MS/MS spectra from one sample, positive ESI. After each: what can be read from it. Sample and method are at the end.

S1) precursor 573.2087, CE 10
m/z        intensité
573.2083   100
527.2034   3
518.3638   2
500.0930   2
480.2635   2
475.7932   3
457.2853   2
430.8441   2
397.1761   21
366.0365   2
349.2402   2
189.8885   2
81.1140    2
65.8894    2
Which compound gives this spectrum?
Mass differences fit CH2O2 to 527.2034, C6H8O6 to 397.1761. Tentatively O=C(CN1C(=O)C(NC(CCc2ccccc2)C(=O)O)CCc2ccccc21)OC1OC(C(=O)O)C(O)C(O)C1O or a related isomer (C28H32N2O11, [M+H]+). Likely class: Carboxylic acids and derivatives. This scan alone may not settle the call. Estimated probability 0.51.
Chance of each structure for C28H32N2O11 [M+H]+: O=C(CN1C(=O)C(NC(CCc2ccccc2)C(=O)O)CCc2ccccc21)OC1OC(C(=O)O)C(O)C(O)C1O (0.32); O=C(O)CN1C(=O)C(NC(CCc2ccccc2)C(=O)OC2OC(C(=O)O)C(O)C(O)C2O)CCc2ccccc21 (in silico) (0.03); not listed (0.65)

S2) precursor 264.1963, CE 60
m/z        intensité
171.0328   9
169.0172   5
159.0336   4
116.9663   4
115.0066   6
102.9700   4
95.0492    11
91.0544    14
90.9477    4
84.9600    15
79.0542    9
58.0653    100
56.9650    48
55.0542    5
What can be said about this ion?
Fragments: 95.0492 C6H7O+, 91.0544 C7H7+, 58.0653 C3H8N+. C16H26NO2+; most likely C16H25NO2 as [M+H]+. No structure assigned. Estimated probability 0.89.
Chance of each structure for C16H25NO2 [M+H]+: Desvenlafaxine, CN(C)CC(c1ccc(O)cc1)C1(O)CCCCC1 (0.28); Tramadol, COc1cccc(C2(O)CCCCC2CN(C)C)c1 (0.13); COc1ccc(C(CN(C)C)C2(O)CCCC2)cc1 (0.04); not listed (0.55)

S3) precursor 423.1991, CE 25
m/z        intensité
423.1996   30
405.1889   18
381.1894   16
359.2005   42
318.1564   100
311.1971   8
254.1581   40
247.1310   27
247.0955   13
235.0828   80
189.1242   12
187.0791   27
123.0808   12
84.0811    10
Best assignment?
Mass differences fit H2O to 405.1889, C2H2O to 381.1894. C18H35N2O5S2+; most likely C18H34N2O5S2 as [M+H]+. No structure assigned. This scan alone may not settle the call. Estimated probability 0.74.

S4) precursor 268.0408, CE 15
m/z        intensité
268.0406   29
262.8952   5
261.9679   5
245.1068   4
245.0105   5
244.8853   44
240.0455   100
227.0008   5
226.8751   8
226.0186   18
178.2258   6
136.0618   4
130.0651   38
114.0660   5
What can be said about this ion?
Mass differences fit CO to 240.0455. Small ions: 130.0651 C9H8N+.

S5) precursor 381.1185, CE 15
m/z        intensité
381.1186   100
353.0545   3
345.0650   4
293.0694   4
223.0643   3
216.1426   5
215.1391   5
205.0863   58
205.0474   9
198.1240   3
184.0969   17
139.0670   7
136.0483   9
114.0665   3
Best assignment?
Mass differences fit C6H8O6 to 205.0863. Small ions: 114.0665 C4H8N3O+.

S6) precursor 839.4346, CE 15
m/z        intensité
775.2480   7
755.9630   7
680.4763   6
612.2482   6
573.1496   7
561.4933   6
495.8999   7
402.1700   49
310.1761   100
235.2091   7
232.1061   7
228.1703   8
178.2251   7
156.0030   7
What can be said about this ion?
Best ion formula, uncertain: C38H63N8O11S+. This scan alone may not settle the call. Estimated probability 0.72.

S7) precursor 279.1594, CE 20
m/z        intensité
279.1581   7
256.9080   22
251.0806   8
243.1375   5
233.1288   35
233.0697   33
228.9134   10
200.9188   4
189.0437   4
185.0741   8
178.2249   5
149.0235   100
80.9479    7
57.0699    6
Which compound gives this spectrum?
Main product ions: 149.0235 C8H5O3+, 57.0699 C4H9+. C16H23O4+; most likely C16H22O4 as [M+H]+. No structure assigned. Likely class: Benzene and substituted derivatives. Estimated probability 0.86.
Chance of each structure for C16H22O4 [M+H]+: O=C1CCC2(CC1)OOC1(O2)C2CC3CC(C2)CC1C3 (0.13); Dibutyl phthalate, CCCCOC(=O)c1ccccc1C(=O)OCCCC (0.06); not listed (0.81)

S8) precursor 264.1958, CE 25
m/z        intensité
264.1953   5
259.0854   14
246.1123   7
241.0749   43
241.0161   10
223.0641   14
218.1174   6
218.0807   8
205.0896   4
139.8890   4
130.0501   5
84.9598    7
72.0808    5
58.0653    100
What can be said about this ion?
Assigned ions: 72.0808 C4H10N+, 58.0653 C3H8N+. Tentatively Tramadol, COc1cccc(C2(O)CCCCC2CN(C)C)c1 or a related isomer (C16H25NO2, [M+H]+). Estimated probability 0.60.
Chance of each structure for C16H25NO2 [M+H]+: Tramadol, COc1cccc(C2(O)CCCCC2CN(C)C)c1 (0.43); Desvenlafaxine, CN(C)CC(c1ccc(O)cc1)C1(O)CCCCC1 (0.15); CC1CCCC(CN(C)C)C1(O)c1cccc(O)c1 (0.05); CC1CCC(CN(C)C)C(O)(c2cccc(O)c2)C1 (0.03); not listed (0.34)

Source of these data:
Study organism: Homo sapiens
Study: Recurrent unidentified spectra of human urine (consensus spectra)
